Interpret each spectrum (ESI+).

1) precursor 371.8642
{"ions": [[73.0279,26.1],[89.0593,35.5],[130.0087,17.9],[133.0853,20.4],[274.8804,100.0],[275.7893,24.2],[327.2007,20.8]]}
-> No annotation. RT = 764 s CE 35.

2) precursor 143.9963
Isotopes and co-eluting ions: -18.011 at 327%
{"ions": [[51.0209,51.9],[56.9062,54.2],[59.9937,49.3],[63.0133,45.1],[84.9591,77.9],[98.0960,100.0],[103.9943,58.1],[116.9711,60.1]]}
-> Likely inorganic or metal-containing ion. This scan alone may not settle the call. RT = 771 s CE 35.

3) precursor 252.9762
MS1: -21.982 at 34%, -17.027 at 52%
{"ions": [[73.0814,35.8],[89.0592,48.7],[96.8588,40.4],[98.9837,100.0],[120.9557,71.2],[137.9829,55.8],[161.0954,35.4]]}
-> Likely inorganic or metal-containing ion. RT = 759 s CE 35.

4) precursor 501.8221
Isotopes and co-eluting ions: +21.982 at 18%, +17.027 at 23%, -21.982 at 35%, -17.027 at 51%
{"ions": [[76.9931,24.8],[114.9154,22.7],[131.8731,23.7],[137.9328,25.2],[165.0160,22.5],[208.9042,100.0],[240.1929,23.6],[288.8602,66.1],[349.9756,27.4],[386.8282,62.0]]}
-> Likely inorganic or metal-containing ion. RT = 760 s CE 35.

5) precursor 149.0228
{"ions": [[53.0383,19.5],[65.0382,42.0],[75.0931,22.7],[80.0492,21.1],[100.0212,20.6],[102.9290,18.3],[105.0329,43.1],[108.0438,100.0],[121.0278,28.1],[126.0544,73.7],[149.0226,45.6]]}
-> Composition C8H5O3+; not identified further. Much of the strong signal is not assigned to this ion. The spectrum may be mixed. RT = 770 s CE 35.

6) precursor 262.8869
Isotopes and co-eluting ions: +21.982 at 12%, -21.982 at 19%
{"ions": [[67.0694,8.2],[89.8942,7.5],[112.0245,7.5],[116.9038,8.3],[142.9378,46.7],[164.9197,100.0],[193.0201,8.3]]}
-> Likely inorganic or metal-containing ion. RT = 761 s CE 35.

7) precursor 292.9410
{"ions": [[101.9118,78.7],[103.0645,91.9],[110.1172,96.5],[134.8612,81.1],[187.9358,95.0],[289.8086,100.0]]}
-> Likely inorganic or metal-containing ion. RT = 758 s CE 35.

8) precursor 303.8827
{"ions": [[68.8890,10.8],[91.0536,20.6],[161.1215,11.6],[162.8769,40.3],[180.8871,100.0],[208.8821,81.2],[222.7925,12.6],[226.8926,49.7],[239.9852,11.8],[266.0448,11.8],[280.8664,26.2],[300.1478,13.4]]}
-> Likely inorganic or metal-containing ion. RT = 769 s CE 35.

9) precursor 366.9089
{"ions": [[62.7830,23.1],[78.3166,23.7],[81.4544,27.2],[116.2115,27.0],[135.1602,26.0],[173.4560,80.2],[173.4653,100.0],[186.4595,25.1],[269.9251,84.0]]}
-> Likely inorganic or metal-containing ion. This scan alone may not settle the call. RT = 761 s CE 35.

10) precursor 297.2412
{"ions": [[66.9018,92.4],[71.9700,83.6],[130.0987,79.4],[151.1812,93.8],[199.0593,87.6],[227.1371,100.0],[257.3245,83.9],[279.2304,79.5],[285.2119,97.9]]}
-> Ion C18H33O3+, likely [M+H]+ of C18H32O3; structure open. Much of the strong signal is not assigned to this ion. The spectrum may be mixed. RT = 764 s CE 35.

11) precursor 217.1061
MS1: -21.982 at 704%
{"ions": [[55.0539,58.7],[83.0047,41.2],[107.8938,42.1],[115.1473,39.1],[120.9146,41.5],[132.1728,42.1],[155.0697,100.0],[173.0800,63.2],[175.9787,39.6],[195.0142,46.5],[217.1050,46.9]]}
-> Ion formula probably C10H17O5+. This scan alone may not settle the call. Much of the strong signal is not assigned to this ion. RT = 775 s CE 35.

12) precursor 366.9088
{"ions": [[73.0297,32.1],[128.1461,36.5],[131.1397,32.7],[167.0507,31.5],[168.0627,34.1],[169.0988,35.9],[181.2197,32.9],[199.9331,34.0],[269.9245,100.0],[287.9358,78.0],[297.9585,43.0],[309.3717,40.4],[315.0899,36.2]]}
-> Likely inorganic or metal-containing ion. This scan alone may not settle the call. RT = 758 s CE 35.

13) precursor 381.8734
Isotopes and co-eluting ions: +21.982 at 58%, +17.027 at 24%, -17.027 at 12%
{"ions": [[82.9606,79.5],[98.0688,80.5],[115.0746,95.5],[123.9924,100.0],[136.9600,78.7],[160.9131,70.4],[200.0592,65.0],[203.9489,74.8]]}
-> Likely inorganic or metal-containing ion. This scan alone may not settle the call. RT = 765 s CE 35.

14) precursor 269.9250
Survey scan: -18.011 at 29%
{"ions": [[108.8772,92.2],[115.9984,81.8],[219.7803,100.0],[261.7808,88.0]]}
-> Likely inorganic or metal-containing ion. RT = 763 s CE 35.

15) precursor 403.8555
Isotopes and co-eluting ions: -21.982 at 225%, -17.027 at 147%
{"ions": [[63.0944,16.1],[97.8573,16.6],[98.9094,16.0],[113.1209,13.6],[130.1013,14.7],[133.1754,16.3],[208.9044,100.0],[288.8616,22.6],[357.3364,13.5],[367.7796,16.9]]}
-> Likely inorganic or metal-containing ion. This scan alone may not settle the call. RT = 761 s CE 35.

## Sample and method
Organism: Homo sapiens
Instrument: Obitrap ID-X Tribrid
Material: tibial bone
Decomposition stage: Skeletonised
Clinical group: deceased body donor
Time: 834 days post-mortem
Method: HILIC, positive ESI, metabolomics
Dataset: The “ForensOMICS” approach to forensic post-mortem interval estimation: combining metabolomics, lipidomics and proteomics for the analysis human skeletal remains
